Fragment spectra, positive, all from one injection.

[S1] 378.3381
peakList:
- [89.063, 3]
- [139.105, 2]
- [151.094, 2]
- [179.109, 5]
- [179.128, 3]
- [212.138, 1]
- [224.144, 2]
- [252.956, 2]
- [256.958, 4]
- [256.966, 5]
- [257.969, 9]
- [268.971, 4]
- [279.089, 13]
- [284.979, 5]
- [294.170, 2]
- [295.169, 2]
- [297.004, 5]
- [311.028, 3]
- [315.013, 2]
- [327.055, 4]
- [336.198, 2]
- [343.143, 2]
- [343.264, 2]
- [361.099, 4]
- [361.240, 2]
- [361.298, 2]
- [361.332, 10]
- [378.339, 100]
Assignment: Ion formula probably C24H44NO2+. This scan alone may not settle the call. tR 199 s.

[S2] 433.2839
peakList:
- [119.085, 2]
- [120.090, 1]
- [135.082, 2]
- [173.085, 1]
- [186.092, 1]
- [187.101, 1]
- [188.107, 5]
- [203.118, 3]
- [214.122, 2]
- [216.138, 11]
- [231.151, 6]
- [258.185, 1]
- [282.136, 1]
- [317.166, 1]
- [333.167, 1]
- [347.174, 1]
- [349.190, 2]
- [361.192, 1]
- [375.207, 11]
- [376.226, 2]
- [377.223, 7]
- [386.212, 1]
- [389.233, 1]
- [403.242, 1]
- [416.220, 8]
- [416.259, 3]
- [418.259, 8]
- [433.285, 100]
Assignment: [M+H]+ of C28H36N2O2; best candidate, uncertain: CCOc1ccc2c(c1)C(C)=CC(C)(C)N2c1cc(OCC)cc2c1NC(C)(C)C=C2C. (p = 0.68). tR 200 s.
Structure candidates for C28H36N2O2 [M+H]+, most likely first: 68% CCOc1ccc2c(c1)C(C)=CC(C)(C)N2c1cc(OCC)cc2c1NC(C)(C)C=C2C | 32% none of these
Peak assignments: 135.082 C9H11O+ | 186.092 C12H12NO+ | 188.107 C12H14NO+ | 203.118 C12H15N2O+ | 214.122 C14H16NO+ | 216.138 C14H18NO+ | 258.185 C17H24NO+ loss of C11H13NO | 317.166 C21H21N2O+ loss of C7H16O | 349.190 C22H25N2O2+ loss of C6H12 | 361.192 C23H25N2O2+ loss of C5H12 | 375.207 C24H27N2O2+ loss of C4H10 | 376.226 C25H30NO2+ loss of C3H7N | 377.223 C24H29N2O2+ loss of C4H8 | 416.259 C28H34NO2+ loss of NH3 | 433.285 C28H37N2O2+ precursor

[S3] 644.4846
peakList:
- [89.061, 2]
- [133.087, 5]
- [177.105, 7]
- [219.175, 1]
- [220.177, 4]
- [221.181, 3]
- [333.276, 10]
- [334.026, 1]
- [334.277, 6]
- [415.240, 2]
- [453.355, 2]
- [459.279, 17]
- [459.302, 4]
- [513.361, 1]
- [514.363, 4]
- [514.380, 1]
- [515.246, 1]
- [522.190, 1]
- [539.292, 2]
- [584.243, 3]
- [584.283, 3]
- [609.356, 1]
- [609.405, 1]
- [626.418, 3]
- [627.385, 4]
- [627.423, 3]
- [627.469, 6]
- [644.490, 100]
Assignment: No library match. Formula: undetermined. Low-mass fragments fit 133.087 C6H13O3+, 89.061 C4H9O2+. tR 201 s.

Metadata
Sample metadata: method: positive mode; run type: pooled QC
Project: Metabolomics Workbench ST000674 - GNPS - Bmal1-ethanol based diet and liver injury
